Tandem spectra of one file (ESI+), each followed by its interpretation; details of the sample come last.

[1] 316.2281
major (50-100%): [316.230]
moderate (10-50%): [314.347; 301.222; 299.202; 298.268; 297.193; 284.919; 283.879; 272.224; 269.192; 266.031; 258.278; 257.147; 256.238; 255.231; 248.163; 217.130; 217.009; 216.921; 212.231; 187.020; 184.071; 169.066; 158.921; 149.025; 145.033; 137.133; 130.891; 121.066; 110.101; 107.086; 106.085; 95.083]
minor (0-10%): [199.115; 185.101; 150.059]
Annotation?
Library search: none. Formula: undetermined. Neutral losses: NH3 to 299.202, C5H8 to 248.163. Fragments with one fitting formula: 137.133 C10H17+, 107.086 C8H11+, 106.085 C4H12NO2+. Retention time: 9.2 min.

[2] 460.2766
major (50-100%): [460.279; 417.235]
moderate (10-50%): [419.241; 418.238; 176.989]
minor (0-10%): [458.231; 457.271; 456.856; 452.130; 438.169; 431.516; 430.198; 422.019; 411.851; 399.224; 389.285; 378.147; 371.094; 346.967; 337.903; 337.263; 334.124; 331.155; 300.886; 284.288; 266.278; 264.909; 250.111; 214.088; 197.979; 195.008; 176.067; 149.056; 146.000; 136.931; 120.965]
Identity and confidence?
A weak lead: LPE O-16:1, C21H44NO6P, [M+Na]+. This scan alone may not settle the call. Confidence 0.64. Retention time: 9.4 min.
Annotated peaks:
- m/z 146.000 C4H5NO3P+
- m/z 399.224 C19H37NaO5P+ (C2H7NO lost)
- m/z 417.235 C19H39NaO6P+ (C2H5N lost)
- m/z 460.279 C21H44NNaO6P+ (precursor)

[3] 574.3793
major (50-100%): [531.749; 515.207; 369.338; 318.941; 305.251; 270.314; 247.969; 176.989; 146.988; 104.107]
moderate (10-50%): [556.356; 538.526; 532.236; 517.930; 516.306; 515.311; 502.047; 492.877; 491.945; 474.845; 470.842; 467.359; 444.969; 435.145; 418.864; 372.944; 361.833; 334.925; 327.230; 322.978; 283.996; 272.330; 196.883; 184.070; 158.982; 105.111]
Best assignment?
Tentative composition C28H58NNaO7P+. This scan alone may not settle the call. Retention time: 10.4 min.

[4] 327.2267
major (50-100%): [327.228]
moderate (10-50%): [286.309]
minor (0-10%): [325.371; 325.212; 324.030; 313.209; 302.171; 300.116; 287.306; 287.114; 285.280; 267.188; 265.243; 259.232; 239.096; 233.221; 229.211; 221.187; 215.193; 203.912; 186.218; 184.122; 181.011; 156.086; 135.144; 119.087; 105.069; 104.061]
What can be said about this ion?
Tentative composition C20H32NaO2+. This ion alone may not settle the call. Retention time: 10.6 min.

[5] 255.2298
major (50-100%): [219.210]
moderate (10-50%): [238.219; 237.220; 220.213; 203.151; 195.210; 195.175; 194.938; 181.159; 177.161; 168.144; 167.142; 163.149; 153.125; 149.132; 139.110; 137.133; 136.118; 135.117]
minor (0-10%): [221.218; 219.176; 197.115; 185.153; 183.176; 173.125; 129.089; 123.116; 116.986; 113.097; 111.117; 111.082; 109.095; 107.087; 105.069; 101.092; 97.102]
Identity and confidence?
Likely formula C16H30O2 ([M+H]+, ion C16H31O2+). This scan alone may not settle the call. Confidence 0.75. Retention time: 11.5 min.
Annotated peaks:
- m/z 97.102 C7H13+
- m/z 105.069 C8H9+
- m/z 107.087 C8H11+
- m/z 111.082 C7H11O+
- m/z 111.117 C8H15+
- m/z 113.097 C7H13O+
- m/z 123.116 C9H15+
- m/z 129.089 C7H13O2+
- m/z 135.117 C10H15+
- m/z 137.133 C10H17+
- m/z 139.110 C9H15O+
- m/z 167.142 C11H19O+ (C5H12O lost)
- m/z 177.161 C13H21+ (C3H10O2 lost)
- m/z 181.159 C12H21O+ (C4H10O lost)
- m/z 183.176 C12H23O+ (C4H8O lost)
- m/z 185.153 C11H21O2+ (C5H10 lost)
- m/z 195.175 C13H23O+ (C3H8O lost)
- m/z 195.210 C14H27+ (C2H4O2 lost)
- m/z 219.210 C16H27+ (2 H2O lost)
- m/z 237.220 C16H29O+ (H2O lost)

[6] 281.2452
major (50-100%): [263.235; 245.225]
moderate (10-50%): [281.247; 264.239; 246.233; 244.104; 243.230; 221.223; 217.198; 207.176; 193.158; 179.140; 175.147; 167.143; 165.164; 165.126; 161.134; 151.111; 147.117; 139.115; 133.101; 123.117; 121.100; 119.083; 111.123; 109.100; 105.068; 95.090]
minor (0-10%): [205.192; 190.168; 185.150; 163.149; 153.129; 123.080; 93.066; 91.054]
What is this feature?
Likely the lipid FA 18:2 (C18H32O2, [M+H]+). This scan alone may not settle the call. Confidence 0.75. Retention time: 11.9 min.
Annotated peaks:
- m/z 91.054 C7H7+
- m/z 105.068 C8H9+
- m/z 109.100 C8H13+
- m/z 121.100 C9H13+
- m/z 123.080 C8H11O+
- m/z 123.117 C9H15+
- m/z 133.101 C10H13+
- m/z 147.117 C11H15+
- m/z 151.111 C10H15O+
- m/z 163.149 C12H19+
- m/z 165.126 C11H17O+
- m/z 165.164 C12H21+
- m/z 167.143 C11H19O+
- m/z 193.158 C13H21O+ (C5H12O lost)
- m/z 205.192 C15H25+ (C3H8O2 lost)
- m/z 207.176 C14H23O+ (C4H10O lost)
- m/z 243.230 C15H31O2+ (C3H2 lost)
- m/z 245.225 C18H29+ (2 H2O lost)
- m/z 263.235 C18H31O+ (H2O lost)
- m/z 281.247 C18H33O2+ (precursor)

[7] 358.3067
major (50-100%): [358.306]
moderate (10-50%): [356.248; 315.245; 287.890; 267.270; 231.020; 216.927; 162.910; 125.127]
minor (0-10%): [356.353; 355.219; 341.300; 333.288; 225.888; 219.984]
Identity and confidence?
Tentative composition C22H41NNaO+. This ion alone may not settle the call. Retention time: 12.8 min.

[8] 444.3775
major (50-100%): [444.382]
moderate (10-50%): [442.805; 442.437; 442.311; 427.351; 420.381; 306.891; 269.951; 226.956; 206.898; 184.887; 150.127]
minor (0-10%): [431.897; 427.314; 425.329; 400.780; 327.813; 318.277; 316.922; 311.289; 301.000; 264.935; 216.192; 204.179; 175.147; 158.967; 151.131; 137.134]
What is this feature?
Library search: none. Formula: undetermined. Neutral losses: NH3 to 427.351. Fragments with one fitting formula: 137.134 C10H17+. Retention time: 13.4 min.

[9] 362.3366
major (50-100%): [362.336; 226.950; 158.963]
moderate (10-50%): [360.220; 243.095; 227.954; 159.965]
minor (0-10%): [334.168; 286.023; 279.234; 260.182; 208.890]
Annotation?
Tentative composition C22H45NNaO+. This ion alone may not settle the call. Some main peaks are unassigned, so the spectrum may be mixed. Retention time: 13.5 min.

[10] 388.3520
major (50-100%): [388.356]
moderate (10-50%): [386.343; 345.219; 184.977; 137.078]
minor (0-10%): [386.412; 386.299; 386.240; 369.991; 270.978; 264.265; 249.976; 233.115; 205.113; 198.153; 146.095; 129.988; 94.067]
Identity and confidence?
Tentative composition C24H47NNaO+. This ion alone may not settle the call. Retention time: 13.9 min.

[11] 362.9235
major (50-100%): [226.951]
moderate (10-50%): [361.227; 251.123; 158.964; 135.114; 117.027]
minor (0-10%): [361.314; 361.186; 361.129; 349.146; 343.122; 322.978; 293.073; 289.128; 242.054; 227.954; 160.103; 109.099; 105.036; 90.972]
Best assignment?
Likely inorganic or metal-containing ion. This scan alone may not settle the call. Confidence 0.64. Retention time: 14.2 min.

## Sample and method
Species: Fusobacterium periodonticum
Acquired on: maXis
Material: biofilm extract
Study: LCMS data from oral isolates during in vitro metabolism of sugar and lactate
MassIVE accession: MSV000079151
